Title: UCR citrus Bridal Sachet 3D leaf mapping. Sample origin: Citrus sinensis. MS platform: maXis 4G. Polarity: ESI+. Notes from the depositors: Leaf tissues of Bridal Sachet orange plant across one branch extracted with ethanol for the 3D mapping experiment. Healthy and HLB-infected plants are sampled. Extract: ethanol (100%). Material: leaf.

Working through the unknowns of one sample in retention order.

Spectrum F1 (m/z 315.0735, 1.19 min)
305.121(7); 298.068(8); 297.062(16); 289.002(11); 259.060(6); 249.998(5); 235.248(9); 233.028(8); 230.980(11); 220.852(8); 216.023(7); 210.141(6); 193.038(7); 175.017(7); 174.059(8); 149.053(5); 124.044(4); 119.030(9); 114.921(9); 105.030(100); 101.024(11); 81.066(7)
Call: Best ion formula, uncertain: C13H15O9+. This ion alone may not settle the call. Some main peaks are unassigned, so the spectrum may be mixed.

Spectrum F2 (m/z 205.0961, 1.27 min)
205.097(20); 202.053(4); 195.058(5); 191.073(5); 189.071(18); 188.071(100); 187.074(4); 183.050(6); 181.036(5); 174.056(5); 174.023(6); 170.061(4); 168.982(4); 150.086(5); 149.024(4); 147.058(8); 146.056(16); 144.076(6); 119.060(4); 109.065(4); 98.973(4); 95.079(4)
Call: C11H13N2O2+; most likely C11H12N2O2 as [M+H]+. No structure assigned.
Fragment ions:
  109.065 C7H9O+ (C4H4N2O lost)
  119.060 C7H7N2+ (C4H6O2 lost)
  170.061 C11H8NO+ (H2O + NH3 lost)
  174.056 C10H8NO2+ (CH5N lost)
  188.071 C11H10NO2+ (NH3 lost)
  205.097 C11H13N2O2+ precursor

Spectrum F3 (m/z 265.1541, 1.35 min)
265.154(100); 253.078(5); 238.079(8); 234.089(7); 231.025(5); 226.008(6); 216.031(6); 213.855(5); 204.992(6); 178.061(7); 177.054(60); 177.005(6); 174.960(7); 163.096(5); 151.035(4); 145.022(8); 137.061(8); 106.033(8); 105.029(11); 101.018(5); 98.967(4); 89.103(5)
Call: Tentatively Feruloylputrescine, COc1cc(C=CC(=O)NCCCCN)ccc1O or a related isomer (C14H20N2O3, [M+H]+).
Chance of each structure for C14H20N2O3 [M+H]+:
  Feruloylputrescine, COc1cc(C=CC(=O)NCCCCN)ccc1O: 43%
  COc1ccc(C=CC(=O)NCCCCN)cc1O: 13%
  other: 44%
Fragment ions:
  105.029 C2H5N2O3+
  177.054 C10H9O3+ (C4H12N2 lost)
  265.154 C14H21N2O3+ precursor

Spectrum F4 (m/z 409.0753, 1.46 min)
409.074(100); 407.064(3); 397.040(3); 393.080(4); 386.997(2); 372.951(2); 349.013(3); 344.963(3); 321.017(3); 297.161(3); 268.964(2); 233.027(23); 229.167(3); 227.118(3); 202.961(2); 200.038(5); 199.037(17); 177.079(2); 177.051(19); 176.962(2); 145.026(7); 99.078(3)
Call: Likely O-Feruloylgalactaric acid, COc1cc(C=CC(=O)OC(C(=O)O)C(O)C(O)C(O)C(=O)O)ccc1O (C16H18O11, [M+Na]+). Likely class: Organooxygen compounds. This scan alone may not settle the call.
Chance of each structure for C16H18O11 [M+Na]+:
  O-Feruloylgalactaric acid, COc1cc(C=CC(=O)OC(C(=O)O)C(O)C(O)C(O)C(=O)O)ccc1O: 80%
  other: 20%
Fragment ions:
  145.026 C7H6NaO2+
  176.962 C2H2NaO8+
  177.051 C8H10NaO3+
  349.013 C13H10NaO10+ (C3H8O lost)
  409.074 C16H18NaO11+ precursor

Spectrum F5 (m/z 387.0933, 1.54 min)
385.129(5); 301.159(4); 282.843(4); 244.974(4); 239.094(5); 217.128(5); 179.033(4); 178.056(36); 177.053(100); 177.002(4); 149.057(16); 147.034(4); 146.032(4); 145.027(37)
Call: C16H19O11+; most likely C16H18O11 as [M+H]+. No structure assigned. This scan alone may not settle the call.
Chance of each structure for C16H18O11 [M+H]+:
  O-Feruloylgalactaric acid, COc1cc(C=CC(=O)OC(C(=O)O)C(O)C(O)C(O)C(=O)O)ccc1O: 26%
  other: 74%
Fragment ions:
  145.027 C9H5O2+
  177.002 C5H5O7+
  177.053 C10H9O3+

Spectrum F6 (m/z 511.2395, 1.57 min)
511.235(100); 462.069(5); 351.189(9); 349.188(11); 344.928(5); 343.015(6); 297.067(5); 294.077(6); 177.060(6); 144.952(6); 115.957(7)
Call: Best ion formula, uncertain: C20H40NaO13+. This ion alone may not settle the call.

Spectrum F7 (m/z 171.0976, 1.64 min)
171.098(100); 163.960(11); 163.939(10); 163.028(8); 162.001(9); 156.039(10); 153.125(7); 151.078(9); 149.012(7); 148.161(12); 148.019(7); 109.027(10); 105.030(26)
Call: Best ion formula, uncertain: C7H16NaO3+. This ion alone may not settle the call.

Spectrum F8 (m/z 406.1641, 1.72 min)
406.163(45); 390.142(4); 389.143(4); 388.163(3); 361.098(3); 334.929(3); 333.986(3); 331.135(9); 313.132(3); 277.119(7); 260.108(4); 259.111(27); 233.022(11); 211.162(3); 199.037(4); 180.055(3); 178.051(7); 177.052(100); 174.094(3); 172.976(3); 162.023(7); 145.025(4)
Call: Best ion formula, uncertain: C24H24NO5+. This scan alone may not settle the call.
Fragment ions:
  177.052 C10H9O3+
  199.037 C12H7O3+
  259.111 C19H15O+
  260.108 C18H14NO+
  277.119 C19H17O2+
  406.163 C24H24NO5+ precursor

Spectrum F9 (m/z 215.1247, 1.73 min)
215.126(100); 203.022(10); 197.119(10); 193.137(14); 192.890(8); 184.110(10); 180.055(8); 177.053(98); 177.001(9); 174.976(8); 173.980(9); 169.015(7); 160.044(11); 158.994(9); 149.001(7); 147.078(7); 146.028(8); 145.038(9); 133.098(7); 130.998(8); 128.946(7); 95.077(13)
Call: Best ion formula, uncertain: C9H20NaO4+. This ion alone may not settle the call. Some main peaks are unassigned, so the spectrum may be mixed.

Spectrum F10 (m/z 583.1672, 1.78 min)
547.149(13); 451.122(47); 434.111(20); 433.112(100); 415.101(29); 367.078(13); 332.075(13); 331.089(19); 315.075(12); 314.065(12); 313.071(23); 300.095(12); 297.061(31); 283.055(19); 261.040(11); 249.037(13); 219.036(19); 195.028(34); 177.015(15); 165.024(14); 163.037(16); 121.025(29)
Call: Best ion formula, uncertain: C26H31O15+.
Fragment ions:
  163.037 C9H7O3+
  195.028 C9H7O5+
  219.036 C4H11O10+
  249.037 C12H9O6+
  261.040 C13H9O6+
  297.061 C13H13O8+
  313.071 C17H13O6+
  415.101 C21H19O9+
  433.112 C21H21O10+
  451.122 C21H23O11+

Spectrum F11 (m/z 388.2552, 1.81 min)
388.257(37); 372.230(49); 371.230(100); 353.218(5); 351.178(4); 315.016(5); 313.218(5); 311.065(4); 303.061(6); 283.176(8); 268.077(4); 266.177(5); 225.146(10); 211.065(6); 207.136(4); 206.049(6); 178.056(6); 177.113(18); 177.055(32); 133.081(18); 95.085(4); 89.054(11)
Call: Ion formula C16H38NO9+; adduct and structure open. This scan alone may not settle the call.

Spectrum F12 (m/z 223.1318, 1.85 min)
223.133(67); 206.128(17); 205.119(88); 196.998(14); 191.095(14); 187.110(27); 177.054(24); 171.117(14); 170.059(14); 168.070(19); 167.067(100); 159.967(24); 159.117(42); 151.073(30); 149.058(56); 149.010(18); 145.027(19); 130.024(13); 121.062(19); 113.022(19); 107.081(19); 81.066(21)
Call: Ion formula C13H19O3+; adduct and structure open. This scan alone may not settle the call. Some main peaks are unassigned, so the spectrum may be mixed.

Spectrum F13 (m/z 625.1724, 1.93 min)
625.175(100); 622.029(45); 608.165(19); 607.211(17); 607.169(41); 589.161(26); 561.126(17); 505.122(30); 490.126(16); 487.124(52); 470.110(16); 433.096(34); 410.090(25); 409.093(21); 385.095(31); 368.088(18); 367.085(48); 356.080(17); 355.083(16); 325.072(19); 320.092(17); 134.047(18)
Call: Best ion formula, uncertain: C28H33O16+.
Fragment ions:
  325.072 C18H13O6+
  367.085 C13H19O12+
  385.095 C13H21O13+
  409.093 C15H21O13+
  433.096 C17H21O13+
  561.126 C26H25O14+ (C2H8O2 lost)
  607.169 C28H31O15+ (H2O lost)
  625.175 C28H33O16+ precursor

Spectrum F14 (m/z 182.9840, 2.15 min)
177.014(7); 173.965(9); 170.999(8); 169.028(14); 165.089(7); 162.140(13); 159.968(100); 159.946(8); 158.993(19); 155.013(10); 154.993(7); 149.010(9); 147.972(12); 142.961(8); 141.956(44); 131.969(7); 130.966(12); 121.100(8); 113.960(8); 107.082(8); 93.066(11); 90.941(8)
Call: Reads as inorganic or metal-containing ion. This scan alone may not settle the call.

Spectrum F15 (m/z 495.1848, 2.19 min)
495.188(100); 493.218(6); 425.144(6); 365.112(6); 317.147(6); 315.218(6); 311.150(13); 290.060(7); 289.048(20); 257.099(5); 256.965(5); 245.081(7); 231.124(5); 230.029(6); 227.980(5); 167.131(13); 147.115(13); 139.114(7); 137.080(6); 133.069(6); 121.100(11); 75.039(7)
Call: Best ion formula, uncertain: C24H31O11+. This scan alone may not settle the call.

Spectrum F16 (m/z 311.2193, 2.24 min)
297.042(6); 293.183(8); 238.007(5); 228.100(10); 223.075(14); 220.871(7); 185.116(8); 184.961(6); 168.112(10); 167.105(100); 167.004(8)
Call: Best ion formula, uncertain: C16H32NaO4+. This scan alone may not settle the call.

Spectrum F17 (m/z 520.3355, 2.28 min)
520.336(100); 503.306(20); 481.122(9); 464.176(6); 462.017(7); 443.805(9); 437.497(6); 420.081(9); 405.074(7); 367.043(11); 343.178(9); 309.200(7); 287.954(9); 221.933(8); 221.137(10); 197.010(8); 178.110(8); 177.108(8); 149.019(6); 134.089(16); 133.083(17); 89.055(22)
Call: Best ion formula, uncertain: C22H50NO12+. This scan alone may not settle the call.

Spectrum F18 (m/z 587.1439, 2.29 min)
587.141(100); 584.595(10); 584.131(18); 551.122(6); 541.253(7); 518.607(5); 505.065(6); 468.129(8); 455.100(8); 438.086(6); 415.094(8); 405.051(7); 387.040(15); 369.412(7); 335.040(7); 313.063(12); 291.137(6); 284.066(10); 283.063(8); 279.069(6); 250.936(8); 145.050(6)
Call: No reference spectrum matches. No confident formula. Losses from the precursor: 2 H2O to 551.122, C5H8O4 to 455.100.

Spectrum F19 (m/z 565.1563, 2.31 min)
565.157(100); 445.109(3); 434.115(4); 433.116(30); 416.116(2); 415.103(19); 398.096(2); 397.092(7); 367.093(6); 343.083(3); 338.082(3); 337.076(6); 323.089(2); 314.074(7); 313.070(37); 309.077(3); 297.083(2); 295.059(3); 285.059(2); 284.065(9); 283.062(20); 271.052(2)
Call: Tentatively O=c1cc(-c2ccc(O)cc2)oc2c(C3OC(CO)C(O)C(O)C3OC3OC(CO)C(O)C3O)c(O)cc(O)c12 or a related isomer (C26H28O14, [M+H]+).
Chance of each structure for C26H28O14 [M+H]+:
  Isovitexin 2''-O-arabinoside, O=c1cc(-c2ccc(O)cc2)oc2cc(O)c(C3OC(CO)C(O)C(O)C3OC3OCC(O)C(O)C3O)c(O)c12: 10%
  O=c1cc(-c2ccc(O)cc2)oc2c(C3OC(CO)C(O)C(O)C3OC3OCC(O)C(O)C3O)c(O)cc(O)c12: 6%
  O=c1cc(-c2ccc(O)cc2)oc2c(C3OC(CO)C(O)C(O)C3OC3OC(CO)C(O)C3O)c(O)cc(O)c12: 4%
  other: 80%
Fragment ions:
  283.062 C16H11O5+
  285.059 C12H13O8+
  295.059 C17H11O5+
  297.083 C10H17O10+
  309.077 C18H13O5+
  313.070 C17H13O6+
  323.089 C19H15O5+
  337.076 C12H17O11+
  367.093 C24H15O4+
  397.092 C21H17O8+
  445.109 C22H21O10+
  565.157 C26H29O14+ precursor

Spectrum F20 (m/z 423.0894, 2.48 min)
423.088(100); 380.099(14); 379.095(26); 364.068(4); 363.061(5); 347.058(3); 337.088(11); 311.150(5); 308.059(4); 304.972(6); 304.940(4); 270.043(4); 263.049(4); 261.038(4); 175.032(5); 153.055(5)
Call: Best ion formula, uncertain: C17H20NaO11+. This scan alone may not settle the call.

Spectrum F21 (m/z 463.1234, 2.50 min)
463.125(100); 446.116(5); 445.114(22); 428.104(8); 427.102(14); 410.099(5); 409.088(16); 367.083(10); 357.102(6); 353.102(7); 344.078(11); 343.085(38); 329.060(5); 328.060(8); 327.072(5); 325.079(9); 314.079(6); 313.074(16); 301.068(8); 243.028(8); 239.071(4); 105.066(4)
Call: Ion formula C22H23O11+; adduct and structure open. May be an in-source fragment.
Fragment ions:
  239.071 C15H11O3+
  243.028 C13H7O5+
  301.068 C16H13O6+
  313.074 C10H17O11+
  327.072 C14H15O9+
  353.102 C20H17O6+
  367.083 C20H15O7+ (C2H8O4 lost)
  409.088 C22H17O8+ (3 H2O lost)
  427.102 C22H19O9+ (2 H2O lost)
  445.114 C22H21O10+ (H2O lost)
  463.125 C22H23O11+ precursor

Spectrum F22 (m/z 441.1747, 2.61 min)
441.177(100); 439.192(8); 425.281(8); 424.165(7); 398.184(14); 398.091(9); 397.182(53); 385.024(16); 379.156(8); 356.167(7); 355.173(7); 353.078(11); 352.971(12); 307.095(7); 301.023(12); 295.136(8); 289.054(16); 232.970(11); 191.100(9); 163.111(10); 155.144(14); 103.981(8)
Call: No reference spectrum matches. No confident formula. Losses from the precursor: CO2 to 397.182, C3H2O3 to 355.173.
